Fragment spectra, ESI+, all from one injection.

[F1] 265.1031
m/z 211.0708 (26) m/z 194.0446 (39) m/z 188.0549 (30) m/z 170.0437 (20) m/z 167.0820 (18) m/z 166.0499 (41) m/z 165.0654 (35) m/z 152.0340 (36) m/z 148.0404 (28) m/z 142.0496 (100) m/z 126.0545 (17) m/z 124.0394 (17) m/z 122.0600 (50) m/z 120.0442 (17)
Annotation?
Ion C9H17N2O7+, likely [M+H]+ of C9H16N2O7; structure open. Estimated probability 0.90. tR 19 s.
Fragment ions: 120.0442 C7H6NO+ | 122.0600 C7H8NO+ | 124.0394 C6H6NO2+ | 126.0545 C6H8NO2+ | 142.0496 C6H8NO3+ | 152.0340 C7H6NO3+ | 165.0654 C8H9N2O2+ | 166.0499 C8H8NO3+ (CH9NO4 lost) | 167.0820 C8H11N2O2+ (CH6O5 lost) | 170.0437 C7H8NO4+ (C2H9NO3 lost) | 188.0549 C7H10NO5+ (C2H7NO2 lost) | 194.0446 C9H8NO4+ (H9NO3 lost) | 211.0708 C9H11N2O4+ (3 H2O lost)

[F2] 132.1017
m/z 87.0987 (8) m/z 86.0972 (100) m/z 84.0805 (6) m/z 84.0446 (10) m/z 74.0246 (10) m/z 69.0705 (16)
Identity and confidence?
[M+H]+ of C6H13NO2; a weak lead is Leucine, CC(C)CC(N)C(=O)O or something close to it. Estimated probability 0.63. tR 22 s.
Fragment ions: 69.0705 C5H9+ (CH5NO2 lost) | 74.0246 C2H4NO2+ (C4H10 lost) | 84.0446 C4H6NO+ (C2H8O lost) | 84.0805 C5H10N+ (CH4O2 lost) | 86.0972 C5H12N+ (CH2O2 lost)
Candidates for C6H13NO2 [M+H]+, with the chance of each: Leucine, CC(C)CC(N)C(=O)O: 63% | Isoleucine, CCC(C)C(N)C(=O)O: 5% | none of these: 32%

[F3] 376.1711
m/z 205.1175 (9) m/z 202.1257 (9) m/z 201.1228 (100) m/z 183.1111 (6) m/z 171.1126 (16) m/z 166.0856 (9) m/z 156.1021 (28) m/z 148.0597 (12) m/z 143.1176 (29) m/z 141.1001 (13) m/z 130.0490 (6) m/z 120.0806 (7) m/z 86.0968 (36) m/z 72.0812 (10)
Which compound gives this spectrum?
Ion C15H26N3O8+, likely [M+H]+ of C15H25N3O8; structure open. Estimated probability 0.97. tR 33 s.
Fragment ions: 72.0812 C4H10N+ | 86.0968 C5H12N+ | 120.0806 C8H10N+ | 130.0490 C5H8NO3+ | 143.1176 C7H15N2O+ | 148.0597 C5H10NO4+ | 156.1021 C8H14NO2+ | 166.0856 C9H12NO2+ | 171.1126 C8H15N2O2+ | 201.1228 C9H17N2O3+ | 205.1175 C8H17N2O4+
Candidates for C15H25N3O8 [M+H]+, with the chance of each: Asp-Ile-Glu, CCC(C)C(NC(=O)C(N)CC(=O)O)C(=O)NC(CCC(=O)O)C(=O)O: 15% | Asp-Leu-Glu, CC(C)CC(NC(=O)C(N)CC(=O)O)C(=O)NC(CCC(=O)O)C(=O)O: 4% | none of these: 81%

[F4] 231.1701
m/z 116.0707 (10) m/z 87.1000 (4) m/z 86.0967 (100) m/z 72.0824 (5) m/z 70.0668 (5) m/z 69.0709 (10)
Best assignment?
Ion C11H23N2O3+, likely [M+H]+ of C11H22N2O3; structure open. This scan alone may not settle the call. Estimated probability 0.89. tR 46 s.
Fragment ions: 86.0967 C5H12N+ | 116.0707 C5H10NO2+
Candidates for C11H22N2O3 [M+H]+, with the chance of each: Leucylvaline, CC(C)CC(N)C(=O)NC(C(=O)O)C(C)C: 10% | none of these: 90%

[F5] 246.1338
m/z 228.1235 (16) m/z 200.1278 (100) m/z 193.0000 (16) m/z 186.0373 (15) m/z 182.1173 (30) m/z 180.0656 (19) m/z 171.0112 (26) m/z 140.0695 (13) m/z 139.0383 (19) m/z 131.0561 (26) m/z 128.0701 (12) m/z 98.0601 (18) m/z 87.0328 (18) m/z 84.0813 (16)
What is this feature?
Ion C11H20NO5+, likely [M+H]+ of C11H19NO5; structure open. Estimated probability 0.76. tR 25 s.
Fragment ions: 84.0813 C5H10N+ | 98.0601 C5H8NO+ | 128.0701 C6H10NO2+ | 140.0695 C7H10NO2+ | 180.0656 C9H10NO3+ (C2H10O2 lost) | 182.1173 C10H16NO2+ (CH2O2 + H2O lost) | 200.1278 C10H18NO3+ (CH2O2 lost) | 228.1235 C11H18NO4+ (H2O lost)

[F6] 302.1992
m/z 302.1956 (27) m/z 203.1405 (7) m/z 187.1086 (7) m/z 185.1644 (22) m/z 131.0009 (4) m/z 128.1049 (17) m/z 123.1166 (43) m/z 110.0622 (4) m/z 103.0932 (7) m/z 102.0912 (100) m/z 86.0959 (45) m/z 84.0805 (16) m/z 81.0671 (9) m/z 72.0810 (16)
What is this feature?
Candidate ion formulas, none certain: C14H29N3O2P+, score 0.60. Top candidate: [M+H]+ of C14H28N3O2P. Small ions: 123.1166 C9H15+, 102.0912 C5H12NO+, 86.0959 C5H12N+, 84.0805 C5H10N+, 72.0810 C4H10N+. tR 49 s.

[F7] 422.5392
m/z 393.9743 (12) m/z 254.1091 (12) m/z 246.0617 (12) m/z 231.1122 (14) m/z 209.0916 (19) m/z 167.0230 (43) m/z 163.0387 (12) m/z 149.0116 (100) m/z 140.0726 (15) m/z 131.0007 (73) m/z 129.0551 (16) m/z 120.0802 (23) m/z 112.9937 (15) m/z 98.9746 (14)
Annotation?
Small ions: 120.0802 C8H10N+. tR 55 s.

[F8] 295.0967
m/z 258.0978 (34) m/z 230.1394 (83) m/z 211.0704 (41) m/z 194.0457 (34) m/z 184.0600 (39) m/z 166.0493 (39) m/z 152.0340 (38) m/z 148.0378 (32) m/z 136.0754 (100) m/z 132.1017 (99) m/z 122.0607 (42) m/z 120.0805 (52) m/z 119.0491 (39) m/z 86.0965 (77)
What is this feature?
Best ion formula, uncertain: C10H19N2O6S+. This spectrum alone may not be enough to confirm it. Estimated probability 0.52. tR 21 s.
Fragment ions: 86.0965 C5H12N+ | 119.0491 C8H7O+ | 120.0805 C8H10N+ | 122.0607 C7H8NO+ | 132.1017 C6H14NO2+ | 136.0754 C8H10NO+ | 152.0340 C7H6NO3+ | 166.0493 C8H8NO3+ | 184.0600 C8H10NO4+ | 211.0704 C9H11N2O4+ (CH8O2S lost)

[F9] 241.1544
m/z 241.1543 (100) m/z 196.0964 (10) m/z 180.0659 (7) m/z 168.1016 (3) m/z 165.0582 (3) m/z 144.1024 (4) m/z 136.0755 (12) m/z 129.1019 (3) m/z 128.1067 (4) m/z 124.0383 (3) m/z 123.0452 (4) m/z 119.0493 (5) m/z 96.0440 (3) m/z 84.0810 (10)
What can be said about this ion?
Best ion formula, uncertain: C12H21N2O3+. Estimated probability 0.55. tR 26 s.
Fragment ions: 84.0810 C5H10N+ | 96.0440 C5H6NO+ | 119.0493 C8H7O+ | 124.0383 C6H6NO2+ | 128.1067 C7H14NO+ | 129.1019 C6H13N2O+ | 136.0755 C8H10NO+ | 144.1024 C7H14NO2+ (C5H7NO lost) | 168.1016 C9H14NO2+ (C3H7NO lost) | 196.0964 C10H14NO3+ (C2H7N lost) | 241.1543 C12H21N2O3+ precursor

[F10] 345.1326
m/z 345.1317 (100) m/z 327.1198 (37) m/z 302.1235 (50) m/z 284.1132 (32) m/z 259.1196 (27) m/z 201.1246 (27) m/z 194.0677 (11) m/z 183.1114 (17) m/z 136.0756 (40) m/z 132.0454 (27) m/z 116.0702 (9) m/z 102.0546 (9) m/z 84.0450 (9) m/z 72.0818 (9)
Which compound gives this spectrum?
Small ions: 136.0756 C8H10NO+, 116.0702 C5H10NO2+, 102.0546 C4H8NO2+. tR 58 s.

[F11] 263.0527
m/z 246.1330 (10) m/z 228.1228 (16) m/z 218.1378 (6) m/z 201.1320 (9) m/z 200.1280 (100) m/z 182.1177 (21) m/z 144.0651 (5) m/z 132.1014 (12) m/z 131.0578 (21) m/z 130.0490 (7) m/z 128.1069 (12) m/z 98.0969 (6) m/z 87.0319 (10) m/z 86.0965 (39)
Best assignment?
Small ions: 144.0651 C6H10NO3+, 86.0965 C5H12N+. tR 22 s.

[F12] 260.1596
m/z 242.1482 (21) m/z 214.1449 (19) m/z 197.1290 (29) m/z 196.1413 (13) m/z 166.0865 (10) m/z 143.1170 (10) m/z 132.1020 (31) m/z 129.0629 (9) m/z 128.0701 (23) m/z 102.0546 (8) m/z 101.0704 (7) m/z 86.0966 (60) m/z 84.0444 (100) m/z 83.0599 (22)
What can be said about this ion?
[M+H]+ of C11H21N3O4; a weak lead is Gln-Leu, CC(C)CC(NC(=O)C(N)CCC(N)=O)C(=O)O or something close to it. Likely class: Carboxylic acids and derivatives. Estimated probability 0.52. tR 37 s.
Fragment ions: 83.0599 C4H7N2+ | 84.0444 C4H6NO+ | 86.0966 C5H12N+ | 101.0704 C4H9N2O+ | 102.0546 C4H8NO2+ | 128.0701 C6H10NO2+ | 132.1020 C6H14NO2+ | 143.1170 C7H15N2O+ | 166.0865 C9H12NO2+ (C2H10N2O2 lost) | 197.1290 C10H17N2O2+ (CH5NO2 lost)
Candidates for C11H21N3O4 [M+H]+, with the chance of each: Gln-Leu, CC(C)CC(NC(=O)C(N)CCC(N)=O)C(=O)O: 52% | Gln-Ile, CCC(C)C(NC(=O)C(N)CCC(N)=O)C(=O)O: 5% | none of these: 43%

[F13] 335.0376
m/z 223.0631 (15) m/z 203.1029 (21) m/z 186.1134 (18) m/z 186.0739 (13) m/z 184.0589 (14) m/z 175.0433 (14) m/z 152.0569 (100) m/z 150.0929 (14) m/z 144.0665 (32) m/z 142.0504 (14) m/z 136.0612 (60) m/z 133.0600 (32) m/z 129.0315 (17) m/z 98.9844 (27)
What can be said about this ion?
Small ions: 136.0612 C5H6N5+. tR 19 s.

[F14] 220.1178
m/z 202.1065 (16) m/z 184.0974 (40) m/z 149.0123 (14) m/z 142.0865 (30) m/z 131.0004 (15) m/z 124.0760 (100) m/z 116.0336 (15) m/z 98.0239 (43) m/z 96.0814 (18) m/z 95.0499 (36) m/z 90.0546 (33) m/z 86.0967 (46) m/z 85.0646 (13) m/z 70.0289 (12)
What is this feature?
[M+H]+ of C9H17NO5; best candidate, uncertain: pantothenic acid, CC(C)(CO)C(O)C(=O)NCCC(=O)O. Estimated probability 0.64. tR 36 s.
Fragment ions: 70.0289 C3H4NO+ | 85.0646 C5H9O+ | 86.0967 C5H12N+ | 90.0546 C3H8NO2+ | 95.0499 C6H7O+ | 96.0814 C6H10N+ | 98.0239 C4H4NO2+ | 116.0336 C4H6NO3+ | 124.0760 C7H10NO+ (C2H8O4 lost) | 142.0865 C7H12NO2+ (C2H6O3 lost) | 184.0974 C9H14NO3+ (2 H2O lost) | 202.1065 C9H16NO4+ (H2O lost)
Candidates for C9H17NO5 [M+H]+, with the chance of each: pantothenic acid, CC(C)(CO)C(O)C(=O)NCCC(=O)O: 64% | 3-[(3,5-dihydroxy-3-methylpentanoyl)amino]propanoic acid, CC(O)(CCO)CC(=O)NCCC(=O)O: 8% | 3-[(2,4-dihydroxy-4-methylpentanoyl)amino]propanoic acid, CC(C)(O)CC(O)C(=O)NCCC(=O)O: 4% | 3-[(2,5-dihydroxy-4-methylpentanoyl)amino]propanoic acid, CC(CO)CC(O)C(=O)NCCC(=O)O: 4% | none of these: 20%

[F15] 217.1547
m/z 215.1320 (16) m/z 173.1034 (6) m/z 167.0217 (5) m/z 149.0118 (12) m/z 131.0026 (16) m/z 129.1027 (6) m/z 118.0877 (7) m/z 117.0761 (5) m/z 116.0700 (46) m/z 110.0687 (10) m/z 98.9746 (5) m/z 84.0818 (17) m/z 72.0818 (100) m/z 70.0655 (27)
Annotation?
Composition C10H21N2O3+; not identified further. This scan alone may not settle the call. tR 28 s.

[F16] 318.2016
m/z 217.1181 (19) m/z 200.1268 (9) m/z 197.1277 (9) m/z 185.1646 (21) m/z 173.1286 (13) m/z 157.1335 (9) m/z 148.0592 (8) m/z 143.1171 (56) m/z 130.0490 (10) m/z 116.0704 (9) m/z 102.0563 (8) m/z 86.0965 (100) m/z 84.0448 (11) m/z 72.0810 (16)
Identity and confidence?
Ion C14H28N3O5+, likely [M+H]+ of C14H27N3O5; structure open. This scan alone may not settle the call. Estimated probability 0.72. tR 31 s.
Fragment ions: 72.0810 C4H10N+ | 84.0448 C4H6NO+ | 86.0965 C5H12N+ | 116.0704 C5H10NO2+ | 130.0490 C5H8NO3+ | 143.1171 C7H15N2O+ | 157.1335 C8H17N2O+ | 173.1286 C8H17N2O2+ | 185.1646 C10H21N2O+ | 197.1277 C10H17N2O2+ | 217.1181 C9H17N2O4+
Candidates for C14H27N3O5 [M+H]+, with the chance of each: Leu-Val-Ser, CC(C)CC(N)C(=O)NC(C(=O)NC(CO)C(=O)O)C(C)C: 16% | Leu-Ser-Val, CC(C)CC(N)C(=O)NC(CO)C(=O)NC(C(=O)O)C(C)C: 7% | Ser-Leu-Val, CC(C)CC(NC(=O)C(N)CO)C(=O)NC(C(=O)O)C(C)C: 4% | Val-Leu-Ser, CC(C)CC(NC(=O)C(N)C(C)C)C(=O)NC(CO)C(=O)O: 4% | Ile-Val-Ser, CCC(C)C(N)C(=O)NC(C(=O)NC(CO)C(=O)O)C(C)C: 4% | none of these: 65%

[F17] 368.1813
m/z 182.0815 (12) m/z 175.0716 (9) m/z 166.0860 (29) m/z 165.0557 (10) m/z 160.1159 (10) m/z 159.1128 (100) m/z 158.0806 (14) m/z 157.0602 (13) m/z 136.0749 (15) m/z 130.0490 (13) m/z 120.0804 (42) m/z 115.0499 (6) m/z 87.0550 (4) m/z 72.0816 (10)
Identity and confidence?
Best ion formula, uncertain: C17H26N3O6+. Estimated probability 0.68. tR 67 s.
Fragment ions: 72.0816 C4H10N+ | 87.0550 C3H7N2O+ | 115.0499 C4H7N2O2+ | 120.0804 C8H10N+ | 130.0490 C5H8NO3+ | 136.0749 C8H10NO+ | 157.0602 C6H9N2O3+ | 158.0806 C7H12NO3+ | 159.1128 C7H15N2O2+ | 166.0860 C9H12NO2+ | 175.0716 C6H11N2O4+ | 182.0815 C9H12NO3+

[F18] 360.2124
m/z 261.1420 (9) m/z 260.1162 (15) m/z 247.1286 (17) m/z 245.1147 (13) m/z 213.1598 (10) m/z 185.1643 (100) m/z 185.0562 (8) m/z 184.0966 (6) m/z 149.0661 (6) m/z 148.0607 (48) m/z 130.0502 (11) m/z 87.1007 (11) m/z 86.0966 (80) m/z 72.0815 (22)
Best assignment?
[M+H]+ of C16H29N3O6; a weak lead is Ile-Val-Glu, CCC(C)C(N)C(=O)NC(C(=O)NC(CCC(=O)O)C(=O)O)C(C)C or something close to it. Estimated probability 0.51. tR 51 s.
Fragment ions: 72.0815 C4H10N+ | 86.0966 C5H12N+ | 130.0502 C5H8NO3+ | 148.0607 C5H10NO4+ | 184.0966 C9H14NO3+ | 185.0562 C7H9N2O4+ | 185.1643 C10H21N2O+ | 213.1598 C11H21N2O2+ | 245.1147 C13H15N3O2+• | 247.1286 C10H19N2O5+ | 260.1162 C14H16N2O3+•
Candidates for C16H29N3O6 [M+H]+, with the chance of each: Leu-Val-Glu, CC(C)CC(N)C(=O)NC(C(=O)NC(CCC(=O)O)C(=O)O)C(C)C: 18% | Ile-Val-Glu, CCC(C)C(N)C(=O)NC(C(=O)NC(CCC(=O)O)C(=O)O)C(C)C: 9% | Val-Leu-Glu, CC(C)CC(NC(=O)C(N)C(C)C)C(=O)NC(CCC(=O)O)C(=O)O: 4% | none of these: 69%

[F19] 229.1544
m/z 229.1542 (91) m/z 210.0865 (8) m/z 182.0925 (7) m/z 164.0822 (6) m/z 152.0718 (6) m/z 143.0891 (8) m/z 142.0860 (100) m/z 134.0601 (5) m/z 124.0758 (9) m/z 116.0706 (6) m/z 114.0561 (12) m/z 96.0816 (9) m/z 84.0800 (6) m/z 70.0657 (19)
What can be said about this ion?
[M]+ of C11H21N2O3; best candidate, uncertain: Tmap, CC(C(=O)N1CCCC1C(=O)[O-])[N+](C)(C)C. Estimated probability 0.57. tR 21 s.
Fragment ions: 70.0657 C4H8N+ | 84.0800 C5H10N+ | 96.0816 C6H10N+ | 116.0706 C5H10NO2+ | 124.0758 C7H10NO+ | 134.0601 C8H8NO+ (C3H13NO2 lost) | 142.0860 C7H12NO2+ (C4H9NO lost) | 229.1542 C11H21N2O3+ precursor
Candidates for C11H20N2O3 [M]+, with the chance of each: Tmap, CC(C(=O)N1CCCC1C(=O)[O-])[N+](C)(C)C: 57% | none of these: 43%

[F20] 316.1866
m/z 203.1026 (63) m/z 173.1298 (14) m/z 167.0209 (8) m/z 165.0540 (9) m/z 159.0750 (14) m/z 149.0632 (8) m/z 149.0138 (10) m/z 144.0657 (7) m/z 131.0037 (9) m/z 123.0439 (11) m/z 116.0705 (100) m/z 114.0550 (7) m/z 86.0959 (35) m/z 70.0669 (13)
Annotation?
[M+H]+ of C14H25N3O5; a weak lead is Leu-Ser-Pro, CC(C)CC(N)C(=O)NC(CO)C(=O)N1CCCC1C(=O)O or something close to it. Estimated probability 0.52. tR 62 s.
Fragment ions: 86.0959 C5H12N+ | 114.0550 C5H8NO2+ | 116.0705 C5H10NO2+ | 123.0439 C7H7O2+ | 144.0657 C6H10NO3+ | 165.0540 C9H9O3+ | 203.1026 C8H15N2O4+
Candidates for C14H25N3O5 [M+H]+, with the chance of each: Leu-Ser-Pro, CC(C)CC(N)C(=O)NC(CO)C(=O)N1CCCC1C(=O)O: 24% | Ile-Ser-Pro, CCC(C)C(N)C(=O)NC(CO)C(=O)N1CCCC1C(=O)O: 9% | none of these: 67%

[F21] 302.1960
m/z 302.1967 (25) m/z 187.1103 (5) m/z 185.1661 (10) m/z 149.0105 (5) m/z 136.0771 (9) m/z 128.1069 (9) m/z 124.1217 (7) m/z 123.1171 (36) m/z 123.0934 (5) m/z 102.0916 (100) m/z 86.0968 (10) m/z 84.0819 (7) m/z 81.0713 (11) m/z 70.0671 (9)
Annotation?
Composition C15H28NO5+; not identified further. This scan alone may not settle the call. Estimated probability 0.92. tR 48 s.
Fragment ions: 86.0968 C5H12N+ | 102.0916 C5H12NO+ | 123.1171 C9H15+ | 128.1069 C7H14NO+ | 302.1967 C15H28NO5+ precursor
Candidates for C15H27NO5 [M+H]+, with the chance of each: CC1(C)CC(OC(=O)CCC(=O)O)CC(C)(C)N1CCO: 12% | none of these: 88%

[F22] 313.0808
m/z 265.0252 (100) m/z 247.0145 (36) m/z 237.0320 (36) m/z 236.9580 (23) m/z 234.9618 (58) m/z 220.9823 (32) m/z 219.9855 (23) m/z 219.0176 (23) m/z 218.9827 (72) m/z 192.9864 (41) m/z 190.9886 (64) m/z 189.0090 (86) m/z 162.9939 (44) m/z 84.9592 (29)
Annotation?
Reads as metal adduct ion. This scan alone may not settle the call. Estimated probability 0.80. tR 13 s.

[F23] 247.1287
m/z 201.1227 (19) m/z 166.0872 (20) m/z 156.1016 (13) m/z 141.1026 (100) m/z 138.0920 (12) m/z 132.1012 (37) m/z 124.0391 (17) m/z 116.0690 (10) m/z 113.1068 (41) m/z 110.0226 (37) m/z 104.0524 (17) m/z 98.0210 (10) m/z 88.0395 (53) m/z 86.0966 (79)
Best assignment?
[M+H]+ of C10H18N2O5; a weak lead is aspartylleucine, CC(C)CC(NC(=O)C(N)CC(=O)O)C(=O)O or something close to it. Estimated probability 0.63. tR 41 s.
Fragment ions: 86.0966 C5H12N+ | 88.0395 C3H6NO2+ | 110.0226 C5H4NO2+ | 113.1068 C6H13N2+ | 124.0391 C6H6NO2+ | 132.1012 C6H14NO2+ | 138.0920 C8H12NO+ | 141.1026 C7H13N2O+ | 156.1016 C8H14NO2+ (C2H5NO3 lost) | 201.1227 C9H17N2O3+ (CH2O2 lost)
Candidates for C10H18N2O5 [M+H]+, with the chance of each: aspartylleucine, CC(C)CC(NC(=O)C(N)CC(=O)O)C(=O)O: 63% | Asp-Ile, CCC(C)C(NC(=O)C(N)CC(=O)O)C(=O)O: 8% | none of these: 29%

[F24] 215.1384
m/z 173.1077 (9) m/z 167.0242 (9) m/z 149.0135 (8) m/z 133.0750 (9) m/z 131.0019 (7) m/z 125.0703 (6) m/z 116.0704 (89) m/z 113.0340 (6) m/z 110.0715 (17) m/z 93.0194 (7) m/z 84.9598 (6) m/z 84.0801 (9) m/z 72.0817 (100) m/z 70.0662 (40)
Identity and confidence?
Ion C10H19N2O3+, likely [M+H]+ of C10H18N2O3; structure open. This scan alone may not settle the call. Estimated probability 0.90. tR 27 s.
Fragment ions: 72.0817 C4H10N+ | 84.0801 C5H10N+ | 113.0340 C4H5N2O2+ | 116.0704 C5H10NO2+ (C5H9NO lost) | 125.0703 C6H9N2O+ (C4H10O2 lost) | 133.0750 C8H9N2+ (C2H10O3 lost)

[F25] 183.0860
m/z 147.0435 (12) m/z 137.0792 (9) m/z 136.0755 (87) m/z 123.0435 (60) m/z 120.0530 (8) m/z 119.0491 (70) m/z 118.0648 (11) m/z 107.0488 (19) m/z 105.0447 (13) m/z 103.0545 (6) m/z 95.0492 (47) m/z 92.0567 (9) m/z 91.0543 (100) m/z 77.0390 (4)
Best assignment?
Composition C6H15O6+; not identified further. Some main peaks are unassigned, so the spectrum may be mixed. tR 20 s.

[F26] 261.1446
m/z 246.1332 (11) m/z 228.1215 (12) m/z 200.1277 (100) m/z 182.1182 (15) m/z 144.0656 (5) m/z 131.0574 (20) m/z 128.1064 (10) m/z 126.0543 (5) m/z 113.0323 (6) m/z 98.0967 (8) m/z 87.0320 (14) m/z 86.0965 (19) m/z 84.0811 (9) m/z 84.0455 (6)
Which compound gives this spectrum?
Best ion formula, uncertain: C11H21N2O5+. Estimated probability 0.86. tR 26 s.
Fragment ions: 84.0811 C5H10N+ | 86.0965 C5H12N+ | 98.0967 C6H12N+ | 126.0543 C6H8NO2+ | 128.1064 C7H14NO+ | 144.0656 C6H10NO3+ | 182.1182 C10H16NO2+ (CH5NO3 lost) | 200.1277 C10H18NO3+ (CH3NO2 lost)

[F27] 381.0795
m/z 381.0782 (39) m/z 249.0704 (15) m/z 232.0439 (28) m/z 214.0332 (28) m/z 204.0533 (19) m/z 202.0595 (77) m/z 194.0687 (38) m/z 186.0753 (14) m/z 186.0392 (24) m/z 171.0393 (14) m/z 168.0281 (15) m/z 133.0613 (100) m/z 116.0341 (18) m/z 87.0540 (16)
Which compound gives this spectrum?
Small ions: 171.0393 C6H7N2O4+, 116.0341 C4H6NO3+. tR 19 s.

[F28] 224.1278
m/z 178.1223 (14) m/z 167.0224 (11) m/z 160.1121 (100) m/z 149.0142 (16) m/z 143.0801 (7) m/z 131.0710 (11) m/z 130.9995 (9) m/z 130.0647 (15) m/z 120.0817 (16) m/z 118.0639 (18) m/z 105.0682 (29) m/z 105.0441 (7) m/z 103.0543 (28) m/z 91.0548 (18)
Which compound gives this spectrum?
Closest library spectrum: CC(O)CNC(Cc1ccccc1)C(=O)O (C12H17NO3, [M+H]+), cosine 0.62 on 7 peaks; too weak to name it. Candidate ion formulas, none certain: C12H18NO3+, score 0.36. Mass differences fit CH2O2 to 178.1223, CH2O2 + H2O to 160.1121. Small ions: 160.1121 C11H14N+, 103.0543 C8H7+. tR 50 s.

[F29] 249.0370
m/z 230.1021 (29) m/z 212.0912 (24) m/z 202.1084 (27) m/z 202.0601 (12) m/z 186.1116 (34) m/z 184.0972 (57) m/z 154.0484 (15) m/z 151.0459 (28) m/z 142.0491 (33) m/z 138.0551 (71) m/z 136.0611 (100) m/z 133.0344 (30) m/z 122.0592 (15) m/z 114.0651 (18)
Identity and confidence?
No annotation. tR 17 s.

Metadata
Species: Malus domestica
Mass spectrometer: maXis
Run details: strain: Granny; material: apple cider
Tags: apple cider
Repository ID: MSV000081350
